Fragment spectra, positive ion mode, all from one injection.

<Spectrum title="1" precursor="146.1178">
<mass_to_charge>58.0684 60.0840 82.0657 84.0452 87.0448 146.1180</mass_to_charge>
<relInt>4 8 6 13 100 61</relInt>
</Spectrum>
Tentatively Acetylcholine, CC(=O)OCC[N+](C)(C)C (C7H16NO2, [M]+). Observed at 0.3 min.
Chance of each structure for C7H16NO2 [M]+: Acetylcholine, CC(=O)OCC[N+](C)(C)C (56%); Deoxycarnitine, C[N+](C)(C)CCCC(=O)O (9%); other (35%)
Peak assignments: m/z 82.0657 C5H8N+ loss of C2H8O2; m/z 84.0452 C4H6NO+ loss of C3H10O; m/z 87.0448 C4H7O2+ loss of C3H9N; m/z 146.1180 C7H16NO2+ precursor

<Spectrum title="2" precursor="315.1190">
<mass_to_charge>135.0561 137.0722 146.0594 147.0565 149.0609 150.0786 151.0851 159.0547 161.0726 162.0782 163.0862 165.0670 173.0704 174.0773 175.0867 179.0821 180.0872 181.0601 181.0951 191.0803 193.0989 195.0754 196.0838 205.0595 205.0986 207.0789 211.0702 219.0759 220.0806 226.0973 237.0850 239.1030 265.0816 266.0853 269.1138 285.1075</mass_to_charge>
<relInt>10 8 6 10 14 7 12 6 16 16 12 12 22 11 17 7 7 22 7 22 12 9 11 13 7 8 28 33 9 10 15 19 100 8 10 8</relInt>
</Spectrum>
C13H19N2O7+; most likely C13H18N2O7 as [M+H]+. No structure assigned. Observed at 1.1 min.
Chance of each structure for C13H18N2O7 [M+H]+: COC1=C(NC(CO)C(=O)O)C=C(CO)CC1=NCC(=O)O (in silico) (11%); other (89%)
Peak assignments: m/z 135.0561 C7H7N2O+; m/z 146.0594 C9H8NO+; m/z 149.0609 C9H9O2+; m/z 159.0547 C9H7N2O+; m/z 162.0782 C9H10N2O+•; m/z 163.0862 C9H11N2O+; m/z 165.0670 C8H9N2O2+; m/z 173.0704 C10H9N2O+; m/z 174.0773 C7H12NO4+; m/z 175.0867 C10H11N2O+; m/z 179.0821 C9H11N2O2+; m/z 180.0872 C6H14NO5+; m/z 181.0601 C8H9N2O3+; m/z 191.0803 C10H11N2O2+; m/z 195.0754 C9H11N2O3+; m/z 196.0838 C9H12N2O3+•; m/z 205.0595 C10H9N2O3+; m/z 205.0986 C11H13N2O2+; m/z 211.0702 C9H11N2O4+; m/z 219.0759 C11H11N2O3+ loss of C2H8O4; m/z 239.1030 C11H15N2O4+ loss of C2H4O3; m/z 265.0816 C12H13N2O5+ loss of CH6O2; m/z 269.1138 C12H17N2O5+ loss of CH2O2; m/z 285.1075 C12H17N2O6+ loss of CH2O

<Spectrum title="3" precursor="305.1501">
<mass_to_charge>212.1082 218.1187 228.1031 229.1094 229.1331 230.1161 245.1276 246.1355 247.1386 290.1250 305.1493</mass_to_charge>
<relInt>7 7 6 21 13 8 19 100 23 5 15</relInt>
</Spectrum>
Ranked ion formulas (unconfirmed): C16H21N2O4+ (score 0.40, explains 84%). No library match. Observed at 3.3 min.

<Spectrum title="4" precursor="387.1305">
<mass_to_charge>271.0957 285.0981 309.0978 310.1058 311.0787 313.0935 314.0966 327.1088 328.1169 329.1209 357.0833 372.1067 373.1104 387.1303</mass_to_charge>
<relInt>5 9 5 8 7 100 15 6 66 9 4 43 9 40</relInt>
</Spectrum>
Ion formula probably C17H23O10+. A better scan would help confirm this. Observed at 3.4 min.
Chance of each structure for C17H22O10 [M+H]+: COc1cc(C=CC(=O)OCC2OC(O)C(O)C(O)C2O)cc(OC)c1O (6%); Sinapoylhexoside, COc1cc(C=CC(=O)OC2OC(CO)C(O)C(O)C2O)cc(OC)c1O (6%); other (88%)
Peak assignments: m/z 271.0957 C16H15O4+; m/z 285.0981 C13H17O7+; m/z 309.0978 C15H17O7+ loss of C2H6O3; m/z 313.0935 C14H17O8+ loss of C3H6O2; m/z 327.1088 C15H19O8+ loss of C2H4O2; m/z 328.1169 C15H20O8+•; m/z 357.0833 C15H17O10+ loss of C2H6; m/z 372.1067 C16H20O10+•; m/z 387.1303 C17H23O10+ precursor

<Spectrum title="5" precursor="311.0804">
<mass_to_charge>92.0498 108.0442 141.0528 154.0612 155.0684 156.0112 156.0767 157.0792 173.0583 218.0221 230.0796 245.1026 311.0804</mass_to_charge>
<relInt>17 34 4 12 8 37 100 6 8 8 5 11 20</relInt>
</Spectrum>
Likely Sulfadimethoxine, COc1cc(NS(=O)(=O)c2ccc(N)cc2)nc(OC)n1 (C12H14N4O4S, [M+H]+). Class: Benzene and substituted derivatives. Observed at 4.4 min.
Chance of each structure for C12H14N4O4S [M+H]+: Sulfadimethoxine, COc1cc(NS(=O)(=O)c2ccc(N)cc2)nc(OC)n1 (79%); sulphamoprine, COc1cc(OC)nc(NS(=O)(=O)c2ccc(N)cc2)n1 (9%); Sulfadoxine, COc1ncnc(NS(=O)(=O)c2ccc(N)cc2)c1OC (5%); other (7%)
Peak assignments: m/z 92.0498 C6H6N+; m/z 108.0442 C6H6NO+; m/z 154.0612 C6H8N3O2+; m/z 156.0112 C6H6NO2S+; m/z 156.0767 C6H10N3O2+; m/z 218.0221 C6H8N3O4S+ loss of C6H7N; m/z 245.1026 C12H13N4O2+ loss of H2O2S; m/z 311.0804 C12H15N4O4S+ precursor

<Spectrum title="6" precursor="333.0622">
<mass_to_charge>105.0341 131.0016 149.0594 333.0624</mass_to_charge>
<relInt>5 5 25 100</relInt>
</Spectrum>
Tentatively Sulfadimethoxine, COc1cc(NS(=O)(=O)c2ccc(N)cc2)nc(OC)n1 (C12H14N4O4S, [M+Na]+). This ion alone may not settle the call. Observed at 4.4 min.
Peak assignments: m/z 105.0341 C7H5O+; m/z 149.0594 C9H9O2+; m/z 333.0624 C12H14N4NaO4S+ precursor

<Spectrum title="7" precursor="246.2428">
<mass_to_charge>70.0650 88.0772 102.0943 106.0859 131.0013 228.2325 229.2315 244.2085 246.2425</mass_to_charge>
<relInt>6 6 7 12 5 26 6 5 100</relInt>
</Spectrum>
Composition C14H32NO2+; not identified further. A better scan would help confirm this. Observed at 5.0 min.
Peak assignments: m/z 228.2325 C14H30NO+ loss of H2O; m/z 246.2425 C14H32NO2+ precursor

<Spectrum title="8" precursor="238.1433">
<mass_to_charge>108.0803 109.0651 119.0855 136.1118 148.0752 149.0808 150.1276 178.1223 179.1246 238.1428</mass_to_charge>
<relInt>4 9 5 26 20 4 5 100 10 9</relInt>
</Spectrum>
C13H20NO3+; most likely C13H19NO3 as [M+H]+. No structure assigned. Observed at 5.4 min.
Peak assignments: m/z 108.0803 C7H10N+; m/z 109.0651 C7H9O+; m/z 119.0855 C9H11+; m/z 136.1118 C9H14N+; m/z 148.0752 C9H10NO+ loss of C4H10O2; m/z 150.1276 C10H16N+ loss of C3H4O3; m/z 178.1223 C11H16NO+ loss of C2H4O2; m/z 238.1428 C13H20NO3+ precursor

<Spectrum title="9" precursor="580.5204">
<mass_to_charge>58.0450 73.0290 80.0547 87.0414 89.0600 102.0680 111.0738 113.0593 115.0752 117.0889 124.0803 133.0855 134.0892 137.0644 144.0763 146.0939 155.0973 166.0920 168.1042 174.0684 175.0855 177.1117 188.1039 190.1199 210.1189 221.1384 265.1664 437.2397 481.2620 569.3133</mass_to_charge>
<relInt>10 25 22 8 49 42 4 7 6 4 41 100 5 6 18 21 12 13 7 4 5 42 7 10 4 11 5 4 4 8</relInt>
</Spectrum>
Low-mass fragments fit 144.0763 C5H10N3O2+, 89.0600 C4H9O2+, 73.0290 C3H5O2+. Possible markers: 89.0600 (polyethylene glycol unit). Formula: undetermined. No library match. Observed at 5.4 min.

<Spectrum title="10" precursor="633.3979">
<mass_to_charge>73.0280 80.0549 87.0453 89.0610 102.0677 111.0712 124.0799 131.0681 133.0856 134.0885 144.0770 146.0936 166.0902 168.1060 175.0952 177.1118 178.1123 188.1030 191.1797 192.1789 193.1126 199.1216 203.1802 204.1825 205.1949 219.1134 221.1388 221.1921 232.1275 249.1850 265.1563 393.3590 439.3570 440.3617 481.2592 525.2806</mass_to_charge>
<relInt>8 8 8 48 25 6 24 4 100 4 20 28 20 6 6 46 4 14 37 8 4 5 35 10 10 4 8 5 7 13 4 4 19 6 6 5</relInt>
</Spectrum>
Likely Calenduloside E, CC1(C)CCC2(C(=O)O)CCC3(C)C(=CCC4C5(C)CCC(OC6OC(C(=O)O)C(O)C(O)C6O)C(C)(C)C5CCC43C)C2C1 or a close isomer (C36H56O9, [M+H]+). A better scan would help confirm this. Observed at 5.5 min.
Chance of each structure for C36H56O9 [M+H]+: Calenduloside E, CC1(C)CCC2(C(=O)O)CCC3(C)C(=CCC4C5(C)CCC(OC6OC(C(=O)O)C(O)C(O)C6O)C(C)(C)C5CCC43C)C2C1 (73%); CC1CCC2(C(=O)O)CCC3(C)C(=CCC4C5(C)CCC(OC(=O)C(O)C(O)C(O)C(O)C=O)C(C)(C)C5CCC43C)C2C1C (3%); other (24%)
Peak assignments: m/z 73.0280 C3H5O2+; m/z 191.1797 C14H23+; m/z 203.1802 C15H23+; m/z 205.1949 C15H25+; m/z 249.1850 C16H25O2+; m/z 439.3570 C30H47O2+

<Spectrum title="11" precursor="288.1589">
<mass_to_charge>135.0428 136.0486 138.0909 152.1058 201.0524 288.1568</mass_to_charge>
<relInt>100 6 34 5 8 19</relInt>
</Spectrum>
Ion formula probably C17H22NO3+. A better scan would help confirm this. Observed at 5.9 min.

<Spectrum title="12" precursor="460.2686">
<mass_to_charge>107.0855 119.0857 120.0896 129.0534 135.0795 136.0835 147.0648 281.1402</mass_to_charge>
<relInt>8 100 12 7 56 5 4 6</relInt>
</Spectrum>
Low-mass fragments fit 119.0857 C9H11+, 107.0855 C8H11+. Formula: undetermined. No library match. Observed at 6.3 min.

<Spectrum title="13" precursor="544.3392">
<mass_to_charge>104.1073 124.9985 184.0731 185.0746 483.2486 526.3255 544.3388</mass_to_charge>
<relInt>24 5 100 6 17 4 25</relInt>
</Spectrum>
Probably LPC 20:4, C28H50NO7P, as [M+H]+. Observed at 6.8 min.
Peak assignments: m/z 104.1073 C5H14NO+; m/z 184.0731 C5H15NO4P+; m/z 526.3255 C28H49NO6P+ loss of H2O; m/z 544.3388 C28H51NO7P+ precursor

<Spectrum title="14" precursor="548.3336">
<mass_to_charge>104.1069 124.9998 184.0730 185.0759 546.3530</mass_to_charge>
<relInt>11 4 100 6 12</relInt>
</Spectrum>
Ion formula probably C27H51NO8P+. Observed at 7.1 min.
Peak assignments: m/z 104.1069 C5H14NO+; m/z 124.9998 C2H6O4P+; m/z 184.0730 C5H15NO4P+

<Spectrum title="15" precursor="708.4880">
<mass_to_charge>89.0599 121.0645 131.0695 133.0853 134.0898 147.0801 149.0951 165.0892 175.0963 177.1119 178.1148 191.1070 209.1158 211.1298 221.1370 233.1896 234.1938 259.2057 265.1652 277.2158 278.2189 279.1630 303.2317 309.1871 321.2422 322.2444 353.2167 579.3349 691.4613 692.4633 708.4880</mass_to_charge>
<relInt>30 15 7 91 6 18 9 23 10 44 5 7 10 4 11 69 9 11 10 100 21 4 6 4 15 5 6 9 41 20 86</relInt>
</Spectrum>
C36H70NO12+; most likely C36H66O12 as [M+NH4]+. No structure assigned. Observed at 7.2 min.
Chance of each structure for C36H66O12 [M+NH4]+: Octoxynol-11, CC(C)(C)CC(C)(C)c1ccc(OCCOCCOCCOCCOCCOCCOCCOCCOCCOCCOCCO)cc1 (44%); CCCCCCCCc1ccc(OCCOCCOCCOCCOCCOCCOCCOCCOCCOCCOCCO)cc1 (20%); other (36%)
Peak assignments: m/z 89.0599 C4H9O2+; m/z 121.0645 C8H9O+; m/z 131.0695 C6H11O3+; m/z 133.0853 C6H13O3+; m/z 147.0801 C10H11O+; m/z 149.0951 C10H13O+; m/z 175.0963 C8H15O4+; m/z 177.1119 C8H17O4+; m/z 191.1070 C12H15O2+; m/z 209.1158 C12H17O3+; m/z 221.1370 C10H21O5+; m/z 233.1896 C16H25O+; m/z 259.2057 C18H27O+; m/z 265.1652 C12H25O6+; m/z 277.2158 C18H29O2+; m/z 303.2317 C20H31O2+; m/z 309.1871 C21H25O2+; m/z 321.2422 C20H33O3+; m/z 353.2167 C16H33O8+; m/z 579.3349 C28H51O12+; m/z 691.4613 C36H67O12+ loss of NH3; m/z 708.4880 C36H70NO12+ precursor

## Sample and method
Source given for the study: food metagenome
Mass spectrometer: maXis
Study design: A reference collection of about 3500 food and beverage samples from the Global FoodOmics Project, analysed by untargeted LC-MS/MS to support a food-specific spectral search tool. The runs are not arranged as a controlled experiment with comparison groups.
Sample: extract: ethanol; method: C18 RP-UHPLC, Bruker maXis Impact Q-TOF, positive mode LC-MS/MS; material: food and beverage
Data set: Global Foodomics dataset 3500
Repository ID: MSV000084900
